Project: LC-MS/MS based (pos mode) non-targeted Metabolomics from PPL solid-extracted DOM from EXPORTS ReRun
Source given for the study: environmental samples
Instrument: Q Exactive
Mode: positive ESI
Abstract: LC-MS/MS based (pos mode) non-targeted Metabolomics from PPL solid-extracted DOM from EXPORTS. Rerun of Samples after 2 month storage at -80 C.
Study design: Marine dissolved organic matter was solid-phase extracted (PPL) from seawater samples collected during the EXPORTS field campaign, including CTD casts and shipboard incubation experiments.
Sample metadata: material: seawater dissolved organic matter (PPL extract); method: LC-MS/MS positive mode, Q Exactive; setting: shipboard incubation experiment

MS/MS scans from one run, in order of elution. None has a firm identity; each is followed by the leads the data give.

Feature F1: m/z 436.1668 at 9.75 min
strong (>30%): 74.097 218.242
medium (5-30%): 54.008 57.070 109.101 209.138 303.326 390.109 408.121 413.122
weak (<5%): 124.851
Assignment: Small ions: 109.101 C8H13+, 74.097 C4H12N+, 57.070 C4H9+. Formula: undetermined. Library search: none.

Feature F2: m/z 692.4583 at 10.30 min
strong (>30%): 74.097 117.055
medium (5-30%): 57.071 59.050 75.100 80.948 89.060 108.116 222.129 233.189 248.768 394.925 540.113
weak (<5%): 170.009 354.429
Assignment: The ion is C35H66NO12+. Likely class: Benzene and substituted derivatives. A better scan would help confirm this.
Peak formulas, by exact mass: 57.071 C4H9+; 59.050 C3H7O+; 89.060 C4H9O2+; 117.055 C5H9O3+; 170.009 C6H4NO5+; 222.129 C16H16N+

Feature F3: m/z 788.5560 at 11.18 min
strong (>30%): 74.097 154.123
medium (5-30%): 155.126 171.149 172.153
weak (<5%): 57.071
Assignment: Small ions: 171.149 C9H19N2O+, 154.123 C9H16NO+, 74.097 C4H12N+. Formula: undetermined. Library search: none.

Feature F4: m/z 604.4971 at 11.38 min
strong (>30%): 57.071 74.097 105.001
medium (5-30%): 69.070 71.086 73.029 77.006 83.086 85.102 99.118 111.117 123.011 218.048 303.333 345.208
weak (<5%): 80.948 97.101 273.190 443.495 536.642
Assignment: Ion formula probably C34H70NO5S+.
Peak formulas, by exact mass: 57.071 C4H9+; 69.070 C5H9+; 71.086 C5H11+; 73.029 C3H5O2+; 77.006 C2H5OS+; 83.086 C6H11+; 85.102 C6H13+; 97.101 C7H13+; 99.118 C7H15+; 105.001 C3H5O2S+; 111.117 C8H15+; 123.011 C3H7O3S+

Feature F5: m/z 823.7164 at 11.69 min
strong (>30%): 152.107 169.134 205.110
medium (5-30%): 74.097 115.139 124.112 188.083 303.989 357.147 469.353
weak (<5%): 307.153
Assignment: Small ions: 169.134 C9H17N2O+, 152.107 C9H14NO+, 124.112 C8H14N+, 74.097 C4H12N+. Formula: undetermined. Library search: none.

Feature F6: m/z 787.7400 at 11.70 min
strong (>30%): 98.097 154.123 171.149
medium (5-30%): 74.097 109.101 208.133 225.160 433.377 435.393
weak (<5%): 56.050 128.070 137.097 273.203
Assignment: Small ions: 171.149 C9H19N2O+, 154.123 C9H16NO+, 109.101 C8H13+, 98.097 C6H12N+. Formula: undetermined. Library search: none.

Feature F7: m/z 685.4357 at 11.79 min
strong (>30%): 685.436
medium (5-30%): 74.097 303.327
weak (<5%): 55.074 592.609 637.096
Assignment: The ion is C42H63NaO4P+. This ion alone may not settle the call.

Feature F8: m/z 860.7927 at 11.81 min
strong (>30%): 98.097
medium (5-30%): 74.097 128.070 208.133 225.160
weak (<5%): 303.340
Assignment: Small ions: 128.070 C6H10NO2+, 98.097 C6H12N+, 74.097 C4H12N+. Formula: undetermined. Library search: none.

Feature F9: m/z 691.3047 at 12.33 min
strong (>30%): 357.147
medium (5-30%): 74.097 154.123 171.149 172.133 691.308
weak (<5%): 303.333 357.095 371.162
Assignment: Small ions: 172.133 C9H18NO2+, 171.149 C9H19N2O+, 154.123 C9H16NO+. Formula: undetermined. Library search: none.

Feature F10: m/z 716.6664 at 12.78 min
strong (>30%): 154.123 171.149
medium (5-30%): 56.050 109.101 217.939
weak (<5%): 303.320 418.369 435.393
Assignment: Small ions: 171.149 C9H19N2O+, 154.123 C9H16NO+, 109.101 C8H13+. Tentative formulas, best first: C45H86N3O3+, score 0.40. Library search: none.

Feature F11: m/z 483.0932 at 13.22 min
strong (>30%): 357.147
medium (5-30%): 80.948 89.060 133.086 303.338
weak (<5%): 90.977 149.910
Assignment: Small ions: 133.086 C6H13O3+, 89.060 C4H9O2+. Formula: undetermined. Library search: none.

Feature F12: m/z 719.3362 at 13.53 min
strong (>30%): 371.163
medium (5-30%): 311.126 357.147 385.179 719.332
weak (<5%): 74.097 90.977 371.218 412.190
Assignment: Tentative formulas, best first: C34H52N2NaO13+, score 0.08. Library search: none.

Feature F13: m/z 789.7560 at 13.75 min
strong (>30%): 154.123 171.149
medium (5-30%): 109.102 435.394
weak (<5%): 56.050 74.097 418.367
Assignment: Small ions: 171.149 C9H19N2O+, 154.123 C9H16NO+, 109.102 C8H13+. Formula: undetermined. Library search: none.
